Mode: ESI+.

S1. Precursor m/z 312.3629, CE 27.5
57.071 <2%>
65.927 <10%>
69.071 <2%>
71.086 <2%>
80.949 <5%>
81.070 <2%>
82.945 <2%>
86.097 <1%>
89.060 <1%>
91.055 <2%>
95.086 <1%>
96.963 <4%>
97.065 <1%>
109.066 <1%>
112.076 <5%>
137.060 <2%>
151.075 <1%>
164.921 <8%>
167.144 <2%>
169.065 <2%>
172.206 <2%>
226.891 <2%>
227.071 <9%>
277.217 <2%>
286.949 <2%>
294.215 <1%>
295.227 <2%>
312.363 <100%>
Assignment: Tentative composition C21H46N+. A better scan would help confirm this. The spectrum may be mixed. Elutes at 74 s.

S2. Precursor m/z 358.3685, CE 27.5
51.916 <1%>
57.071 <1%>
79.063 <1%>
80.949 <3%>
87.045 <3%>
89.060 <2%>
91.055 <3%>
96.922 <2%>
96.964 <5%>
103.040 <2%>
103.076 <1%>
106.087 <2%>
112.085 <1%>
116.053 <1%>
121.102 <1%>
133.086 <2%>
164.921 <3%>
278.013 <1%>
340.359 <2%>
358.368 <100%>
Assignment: Tentative composition C22H48NO2+. The spectrum may be mixed. Elutes at 74 s.

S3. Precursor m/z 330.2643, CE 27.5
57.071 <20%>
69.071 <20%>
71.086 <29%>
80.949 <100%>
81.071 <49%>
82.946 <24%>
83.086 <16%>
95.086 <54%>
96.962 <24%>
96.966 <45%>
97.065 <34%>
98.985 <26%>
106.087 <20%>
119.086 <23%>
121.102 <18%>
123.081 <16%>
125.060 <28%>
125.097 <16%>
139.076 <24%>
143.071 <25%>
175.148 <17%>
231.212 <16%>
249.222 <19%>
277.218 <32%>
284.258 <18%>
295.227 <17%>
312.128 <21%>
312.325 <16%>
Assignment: Tentative composition C18H36NO4+. (p = 0.84) The spectrum may be mixed. Elutes at 75 s.
Peaks:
57.071 C4H9+
69.071 C5H9+
71.086 C5H11+
81.071 C6H9+
83.086 C6H11+
95.086 C7H11+
97.065 C6H9O+
119.086 C9H11+
123.081 C8H11O+
125.060 C7H9O2+
125.097 C8H13O+
139.076 C8H11O2+
143.071 C7H11O3+
175.148 C13H19+
231.212 C17H27+ loss of CH9NO4
249.222 C17H29O+ loss of CH7NO3
277.218 C18H29O2+ loss of 2 H2O + NH3

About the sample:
Sample origin: Homo sapiens
Acquired on: Thermo Q Exactive Orbitrap
Run details: extract: hexane phase (neutral lipids); material: adipose tissue; clinical group: healthy; extraction phase: HEX; chromatography: Reversed phase; Thermo Accucore C18 (150 x 2.1mm,2.6um); sample source: Gluteal WAT
Data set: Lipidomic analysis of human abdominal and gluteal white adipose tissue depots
